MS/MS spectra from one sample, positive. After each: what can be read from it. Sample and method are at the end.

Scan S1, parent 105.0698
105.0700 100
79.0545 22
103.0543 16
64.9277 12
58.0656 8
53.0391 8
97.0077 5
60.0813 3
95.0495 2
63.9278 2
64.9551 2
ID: The ion is C8H9+. A better scan would help confirm this. Eluted at 4.8 min.

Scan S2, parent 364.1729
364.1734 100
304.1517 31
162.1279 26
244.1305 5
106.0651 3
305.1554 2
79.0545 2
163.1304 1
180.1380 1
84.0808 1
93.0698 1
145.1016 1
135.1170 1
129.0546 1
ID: Tentative composition C17H27NNaO6+. Estimated probability 0.71. Eluted at 4.8 min.

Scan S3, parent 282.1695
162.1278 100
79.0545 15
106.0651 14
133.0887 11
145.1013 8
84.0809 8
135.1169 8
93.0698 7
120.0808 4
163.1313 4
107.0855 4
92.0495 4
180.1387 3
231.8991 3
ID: C15H24NO4+; most likely C15H23NO4 as [M+H]+. No structure assigned. Class: Carboxylic acids and derivatives. Estimated probability 0.86. Eluted at 4.9 min.

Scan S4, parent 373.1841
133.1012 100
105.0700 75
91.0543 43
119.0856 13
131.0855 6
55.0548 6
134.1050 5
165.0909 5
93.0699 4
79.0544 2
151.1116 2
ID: Fragments with one fitting formula: 133.1012 C10H13+, 131.0855 C10H11+, 119.0856 C9H11+, 105.0700 C8H9+, 91.0543 C7H7+. Eluted at 4.9 min.

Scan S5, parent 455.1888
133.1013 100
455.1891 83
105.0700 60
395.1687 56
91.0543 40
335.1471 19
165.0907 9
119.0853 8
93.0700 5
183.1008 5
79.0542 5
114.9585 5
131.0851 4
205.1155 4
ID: C20H32NaO10+; most likely C20H32O10 as [M+Na]+. No structure assigned. Estimated probability 0.74. Eluted at 4.9 min.

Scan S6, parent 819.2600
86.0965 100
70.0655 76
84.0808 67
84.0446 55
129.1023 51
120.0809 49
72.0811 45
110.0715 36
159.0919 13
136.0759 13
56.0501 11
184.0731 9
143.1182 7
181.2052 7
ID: Fragments with one fitting formula: 129.1023 C6H13N2O+, 86.0965 C5H12N+, 84.0808 C5H10N+, 84.0446 C4H6NO+, 70.0655 C4H8N+. Eluted at 4.9 min.

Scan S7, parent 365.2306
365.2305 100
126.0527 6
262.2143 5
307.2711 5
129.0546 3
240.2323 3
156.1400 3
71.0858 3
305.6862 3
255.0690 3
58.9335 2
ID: Tentative composition C21H33O5+. A better scan would help confirm this. Eluted at 4.9 min.

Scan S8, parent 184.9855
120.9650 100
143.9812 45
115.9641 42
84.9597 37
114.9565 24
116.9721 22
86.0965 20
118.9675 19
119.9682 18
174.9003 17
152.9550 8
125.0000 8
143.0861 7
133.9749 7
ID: Likely inorganic or metal-containing ion. Estimated probability 0.80. Eluted at 4.9 min.

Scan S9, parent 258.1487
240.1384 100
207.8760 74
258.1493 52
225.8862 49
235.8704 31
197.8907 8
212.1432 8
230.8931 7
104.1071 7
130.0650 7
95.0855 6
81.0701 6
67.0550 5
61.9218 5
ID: Tentative composition C16H20NO2+. Some main peaks are unassigned, so the spectrum may be mixed. Eluted at 4.9 min.

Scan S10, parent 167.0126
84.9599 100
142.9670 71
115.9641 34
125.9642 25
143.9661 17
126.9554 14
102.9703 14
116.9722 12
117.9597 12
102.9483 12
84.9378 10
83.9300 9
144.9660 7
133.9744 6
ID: Likely inorganic or metal-containing ion. Estimated probability 0.80. Eluted at 4.9 min.

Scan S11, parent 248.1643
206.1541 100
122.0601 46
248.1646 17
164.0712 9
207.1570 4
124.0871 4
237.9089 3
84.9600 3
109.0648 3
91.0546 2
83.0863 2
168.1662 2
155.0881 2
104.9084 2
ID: C15H22NO2+; most likely C15H21NO2 as [M+H]+. No structure assigned. Estimated probability 0.87. Eluted at 4.9 min.

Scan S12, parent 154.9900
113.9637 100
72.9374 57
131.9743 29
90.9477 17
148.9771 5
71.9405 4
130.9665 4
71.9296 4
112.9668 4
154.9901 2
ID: Likely inorganic or metal-containing ion. Estimated probability 0.80. Eluted at 5.0 min.

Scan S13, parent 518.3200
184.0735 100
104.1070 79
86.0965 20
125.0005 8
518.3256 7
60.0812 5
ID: Fragments with one fitting formula: 104.1070 C5H14NO+, 86.0965 C5H12N+. Eluted at 5.0 min.

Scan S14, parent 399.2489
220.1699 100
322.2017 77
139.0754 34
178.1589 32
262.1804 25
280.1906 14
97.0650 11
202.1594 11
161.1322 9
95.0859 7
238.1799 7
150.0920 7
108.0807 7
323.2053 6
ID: C20H35N2O6+; most likely C20H31NO6 as [M+NH4]+. No structure assigned. This ion alone may not settle the call. Estimated probability 0.84. Eluted at 5.0 min.

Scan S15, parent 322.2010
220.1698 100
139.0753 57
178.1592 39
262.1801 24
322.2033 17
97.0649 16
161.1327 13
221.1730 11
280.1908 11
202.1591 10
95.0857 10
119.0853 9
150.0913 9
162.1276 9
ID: Tentative composition C18H28NO4+. Estimated probability 0.89. Eluted at 5.0 min.

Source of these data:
Source: Mus musculus
Mass spectrometer: Q Exactive
Preparation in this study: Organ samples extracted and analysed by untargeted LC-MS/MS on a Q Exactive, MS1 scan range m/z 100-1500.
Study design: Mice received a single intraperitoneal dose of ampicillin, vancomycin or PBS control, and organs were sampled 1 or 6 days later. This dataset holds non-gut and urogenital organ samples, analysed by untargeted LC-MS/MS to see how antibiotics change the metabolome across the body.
Sex: female
Material: heart
Title: ABX 3D Mouse Plates 22-28
